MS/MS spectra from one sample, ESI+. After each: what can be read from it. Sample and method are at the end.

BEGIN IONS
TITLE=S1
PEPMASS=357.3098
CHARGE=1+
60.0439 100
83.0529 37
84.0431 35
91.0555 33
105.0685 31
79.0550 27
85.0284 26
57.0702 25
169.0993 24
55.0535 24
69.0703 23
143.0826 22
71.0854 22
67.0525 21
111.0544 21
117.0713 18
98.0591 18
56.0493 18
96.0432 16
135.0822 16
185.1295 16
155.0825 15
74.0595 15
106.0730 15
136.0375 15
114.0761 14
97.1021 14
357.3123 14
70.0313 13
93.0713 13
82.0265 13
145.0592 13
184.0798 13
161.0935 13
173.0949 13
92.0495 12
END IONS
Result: By mass alone: 85.0284 C4H5O2+, 79.0550 C6H7+, 60.0439 C2H6NO+. No formula scored well. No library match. It comes off at 2.9 min.

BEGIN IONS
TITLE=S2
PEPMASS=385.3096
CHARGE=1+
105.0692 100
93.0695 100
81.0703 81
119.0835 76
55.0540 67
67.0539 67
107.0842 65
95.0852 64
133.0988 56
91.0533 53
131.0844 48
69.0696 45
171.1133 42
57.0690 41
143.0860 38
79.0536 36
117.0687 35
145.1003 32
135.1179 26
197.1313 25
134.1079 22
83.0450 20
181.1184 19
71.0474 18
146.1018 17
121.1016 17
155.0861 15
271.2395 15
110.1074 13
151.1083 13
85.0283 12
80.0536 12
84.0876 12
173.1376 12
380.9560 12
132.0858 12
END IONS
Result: Ion formula probably C26H41O2+. This ion alone may not settle the call. It comes off at 3.0 min.

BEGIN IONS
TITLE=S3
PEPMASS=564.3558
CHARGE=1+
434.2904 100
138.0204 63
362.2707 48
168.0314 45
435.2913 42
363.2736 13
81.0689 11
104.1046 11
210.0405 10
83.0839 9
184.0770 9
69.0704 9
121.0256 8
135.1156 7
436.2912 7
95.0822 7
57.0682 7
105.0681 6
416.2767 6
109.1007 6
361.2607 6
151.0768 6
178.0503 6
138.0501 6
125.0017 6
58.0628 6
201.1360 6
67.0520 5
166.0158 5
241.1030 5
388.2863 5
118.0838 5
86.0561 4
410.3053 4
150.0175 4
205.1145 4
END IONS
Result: By mass alone: 83.0839 C6H11+, 69.0704 C5H9+. No formula scored well. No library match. It comes off at 3.1 min.

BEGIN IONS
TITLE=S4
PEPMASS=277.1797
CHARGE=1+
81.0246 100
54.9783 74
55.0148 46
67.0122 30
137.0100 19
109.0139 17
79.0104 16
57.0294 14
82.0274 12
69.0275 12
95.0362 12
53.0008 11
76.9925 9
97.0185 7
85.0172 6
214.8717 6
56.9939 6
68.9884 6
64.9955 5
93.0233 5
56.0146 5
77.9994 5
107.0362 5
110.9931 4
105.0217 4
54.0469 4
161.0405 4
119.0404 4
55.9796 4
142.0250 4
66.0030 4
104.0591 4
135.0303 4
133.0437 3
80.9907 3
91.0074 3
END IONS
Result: The ion is C17H25O3+. This scan alone may not settle the call. Some main peaks are unassigned, so the spectrum may be mixed. It comes off at 3.2 min.

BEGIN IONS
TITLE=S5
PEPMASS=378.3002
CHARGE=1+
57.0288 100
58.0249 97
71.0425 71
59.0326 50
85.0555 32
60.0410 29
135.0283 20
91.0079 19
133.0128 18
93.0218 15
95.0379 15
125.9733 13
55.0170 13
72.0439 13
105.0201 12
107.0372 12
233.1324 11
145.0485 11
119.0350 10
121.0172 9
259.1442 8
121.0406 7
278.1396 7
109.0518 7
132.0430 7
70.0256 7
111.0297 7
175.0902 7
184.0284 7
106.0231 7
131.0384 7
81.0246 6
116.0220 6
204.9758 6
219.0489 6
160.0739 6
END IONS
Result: The ion is C23H40NO3+. This scan alone may not settle the call. Some main peaks are unassigned, so the spectrum may be mixed. It comes off at 3.2 min.

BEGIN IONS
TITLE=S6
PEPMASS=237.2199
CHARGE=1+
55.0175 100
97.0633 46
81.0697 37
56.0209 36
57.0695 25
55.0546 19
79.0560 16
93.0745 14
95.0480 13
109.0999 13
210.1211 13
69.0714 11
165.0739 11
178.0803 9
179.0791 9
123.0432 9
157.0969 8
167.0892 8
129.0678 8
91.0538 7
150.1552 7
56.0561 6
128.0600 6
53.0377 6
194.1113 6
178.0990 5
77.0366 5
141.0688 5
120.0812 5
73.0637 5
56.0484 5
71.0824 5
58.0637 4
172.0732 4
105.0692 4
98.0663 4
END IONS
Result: Main product ions: 97.0633 C6H9O+, 81.0697 C6H9+, 55.0175 C3H3O+. Ion formula probably C16H29O+. It comes off at 3.3 min.

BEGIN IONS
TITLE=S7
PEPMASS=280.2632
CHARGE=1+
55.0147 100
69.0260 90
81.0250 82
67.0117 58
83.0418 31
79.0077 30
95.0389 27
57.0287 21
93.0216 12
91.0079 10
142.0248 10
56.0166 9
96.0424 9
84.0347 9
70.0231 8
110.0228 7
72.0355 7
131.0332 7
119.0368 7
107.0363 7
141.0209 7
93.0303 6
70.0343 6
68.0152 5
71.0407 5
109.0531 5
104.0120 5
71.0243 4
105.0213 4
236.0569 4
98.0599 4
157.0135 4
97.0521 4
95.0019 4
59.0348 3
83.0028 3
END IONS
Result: The ion is C18H34NO+. This scan alone may not settle the call. Some main peaks are unassigned, so the spectrum may be mixed. It comes off at 3.3 min.

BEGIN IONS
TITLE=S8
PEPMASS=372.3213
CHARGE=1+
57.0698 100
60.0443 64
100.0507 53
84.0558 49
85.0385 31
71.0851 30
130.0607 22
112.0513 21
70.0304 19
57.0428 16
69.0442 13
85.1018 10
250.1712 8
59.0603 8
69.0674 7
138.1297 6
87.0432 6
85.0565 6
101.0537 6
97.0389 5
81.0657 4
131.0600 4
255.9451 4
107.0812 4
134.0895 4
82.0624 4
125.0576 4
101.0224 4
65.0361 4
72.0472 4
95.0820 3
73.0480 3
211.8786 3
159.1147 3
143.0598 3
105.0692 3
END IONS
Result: By mass alone: 85.0385 C3H5N2O+, 60.0443 C2H6NO+, 57.0698 C4H9+. Ranked ion formulas (unconfirmed): C20H42N3O3+ (score 0.33, explains 76%). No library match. It comes off at 3.4 min.

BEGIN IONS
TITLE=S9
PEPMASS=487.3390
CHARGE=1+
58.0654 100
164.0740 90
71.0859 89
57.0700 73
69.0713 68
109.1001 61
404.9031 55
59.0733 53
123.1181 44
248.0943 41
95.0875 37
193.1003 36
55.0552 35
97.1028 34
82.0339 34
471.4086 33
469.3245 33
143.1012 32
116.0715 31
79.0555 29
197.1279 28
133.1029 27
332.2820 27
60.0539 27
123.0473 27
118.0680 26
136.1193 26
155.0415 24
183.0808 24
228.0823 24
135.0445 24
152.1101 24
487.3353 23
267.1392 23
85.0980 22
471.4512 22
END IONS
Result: Assigned ions: 71.0859 C5H11+, 57.0700 C4H9+. Ion formula probably C30H47O5+. Some main peaks are unassigned, so the spectrum may be mixed. It comes off at 3.5 min.

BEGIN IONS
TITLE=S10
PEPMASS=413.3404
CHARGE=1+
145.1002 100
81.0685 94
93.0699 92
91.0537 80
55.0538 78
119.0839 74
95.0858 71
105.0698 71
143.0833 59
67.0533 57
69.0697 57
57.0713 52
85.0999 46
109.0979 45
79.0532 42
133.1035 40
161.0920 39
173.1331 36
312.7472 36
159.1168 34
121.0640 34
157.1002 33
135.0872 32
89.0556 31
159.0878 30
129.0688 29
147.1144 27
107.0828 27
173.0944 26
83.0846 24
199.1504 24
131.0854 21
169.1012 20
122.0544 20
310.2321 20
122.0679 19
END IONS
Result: Assigned ions: 145.1002 C11H13+, 93.0699 C7H9+, 91.0537 C7H7+, 81.0685 C6H9+. Ion formula probably C28H45O2+. It comes off at 3.5 min.
Candidates for C28H44O2 [M+H]+, with the chance of each: 30% 1alpha-hydroxyvitamin D2, C=C1C(=CC=C2CCCC3(C)C2CCC3C(C)C=CC(C)C(C)C)CC(O)CC1O; 8% C=C(CCC(C)C1CCC2C3CC=C4CC(O)CCC4(C)C3CCC12C=O)C(C)C; 62% not listed

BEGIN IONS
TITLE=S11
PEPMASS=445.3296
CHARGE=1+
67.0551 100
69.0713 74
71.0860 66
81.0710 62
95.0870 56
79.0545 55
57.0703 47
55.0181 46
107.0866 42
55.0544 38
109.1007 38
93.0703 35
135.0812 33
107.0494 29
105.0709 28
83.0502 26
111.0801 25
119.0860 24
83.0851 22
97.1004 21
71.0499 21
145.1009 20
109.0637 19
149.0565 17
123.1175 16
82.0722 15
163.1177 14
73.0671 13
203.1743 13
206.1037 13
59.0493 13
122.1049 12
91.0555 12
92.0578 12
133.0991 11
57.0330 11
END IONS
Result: Main product ions: 81.0710 C6H9+, 71.0860 C5H11+, 67.0551 C5H7+. Ion formula probably C28H45O4+. It comes off at 3.6 min.
Candidates for C28H48O6 [M+H-2H2O]+, with the chance of each: 25% ecraprost, CCCCCC(O)C=CC1C(CCCCCCC(=O)OCCCC)=C(OC(=O)CCC)CC1O; 75% not listed

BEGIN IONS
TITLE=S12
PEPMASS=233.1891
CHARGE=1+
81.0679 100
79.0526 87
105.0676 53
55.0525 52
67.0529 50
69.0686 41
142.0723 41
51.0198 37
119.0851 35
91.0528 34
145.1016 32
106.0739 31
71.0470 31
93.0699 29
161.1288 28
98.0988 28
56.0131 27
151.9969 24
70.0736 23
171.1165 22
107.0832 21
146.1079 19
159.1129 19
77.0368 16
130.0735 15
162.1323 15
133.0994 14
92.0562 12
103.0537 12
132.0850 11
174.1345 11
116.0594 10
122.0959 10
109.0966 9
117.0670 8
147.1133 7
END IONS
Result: Assigned ions: 79.0526 C6H7+, 67.0529 C5H7+. Ion formula probably C16H25O+. Some main peaks are unassigned, so the spectrum may be mixed. It comes off at 3.6 min.

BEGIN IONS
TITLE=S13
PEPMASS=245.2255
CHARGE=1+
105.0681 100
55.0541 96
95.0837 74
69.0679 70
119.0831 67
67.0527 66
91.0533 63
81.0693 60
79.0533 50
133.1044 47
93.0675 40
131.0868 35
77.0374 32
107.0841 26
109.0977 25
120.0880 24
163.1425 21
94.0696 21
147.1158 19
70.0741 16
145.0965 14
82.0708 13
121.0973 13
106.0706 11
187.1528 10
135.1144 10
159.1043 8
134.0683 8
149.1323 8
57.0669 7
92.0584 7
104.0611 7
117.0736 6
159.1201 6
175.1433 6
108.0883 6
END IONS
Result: Main product ions: 67.0527 C5H7+, 55.0541 C4H7+. The ion is C18H29+. Some main peaks are unassigned, so the spectrum may be mixed. It comes off at 3.6 min.

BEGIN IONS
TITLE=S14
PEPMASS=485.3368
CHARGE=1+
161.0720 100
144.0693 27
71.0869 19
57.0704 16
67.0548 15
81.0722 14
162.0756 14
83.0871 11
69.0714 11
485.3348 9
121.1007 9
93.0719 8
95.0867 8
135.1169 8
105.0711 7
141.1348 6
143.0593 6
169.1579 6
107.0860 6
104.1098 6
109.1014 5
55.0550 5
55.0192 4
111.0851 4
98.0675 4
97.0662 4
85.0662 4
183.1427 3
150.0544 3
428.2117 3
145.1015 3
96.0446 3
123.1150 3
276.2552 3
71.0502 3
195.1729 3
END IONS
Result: By mass alone: 71.0869 C5H11+, 67.0548 C5H7+, 57.0704 C4H9+. Ranked ion formulas (unconfirmed): C29H45N2O4+ (score 0.13, explains 74%). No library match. It comes off at 3.7 min.

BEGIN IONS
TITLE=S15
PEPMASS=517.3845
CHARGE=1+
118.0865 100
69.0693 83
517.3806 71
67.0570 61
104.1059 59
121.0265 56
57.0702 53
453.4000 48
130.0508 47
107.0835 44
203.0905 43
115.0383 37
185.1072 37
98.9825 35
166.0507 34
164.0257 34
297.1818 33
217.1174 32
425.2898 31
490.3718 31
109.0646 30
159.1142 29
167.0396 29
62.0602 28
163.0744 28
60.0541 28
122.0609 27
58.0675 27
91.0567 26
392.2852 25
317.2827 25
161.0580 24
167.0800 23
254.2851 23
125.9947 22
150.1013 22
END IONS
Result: Mass differences fit HCN to 490.3718. By mass alone: 118.0865 C5H12NO2+, 104.1059 C5H14NO+, 69.0693 C5H9+. Possible markers: 104.1059 (choline). No formula scored well. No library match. It comes off at 3.8 min.

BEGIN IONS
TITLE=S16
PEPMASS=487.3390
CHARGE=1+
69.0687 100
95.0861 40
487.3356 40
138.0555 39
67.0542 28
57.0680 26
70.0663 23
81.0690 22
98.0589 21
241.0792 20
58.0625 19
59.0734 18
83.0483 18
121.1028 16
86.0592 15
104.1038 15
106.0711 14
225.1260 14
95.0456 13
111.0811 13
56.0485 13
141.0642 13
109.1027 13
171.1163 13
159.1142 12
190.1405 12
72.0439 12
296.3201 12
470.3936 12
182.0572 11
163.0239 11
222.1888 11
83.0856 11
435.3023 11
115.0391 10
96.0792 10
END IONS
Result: By mass alone: 95.0861 C7H11+, 69.0687 C5H9+, 67.0542 C5H7+. No formula scored well. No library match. It comes off at 3.9 min.

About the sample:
Species named by the depositors: Marine sponges, algae and tunicates
Study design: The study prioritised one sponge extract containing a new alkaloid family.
Run details: extract: n-BuOH partition of EtOH extract; material: marine sponge n-BuOH extract; method: UPLC-QTOF MS/MS, Agilent 6545
Study: Marine Specimens Lab
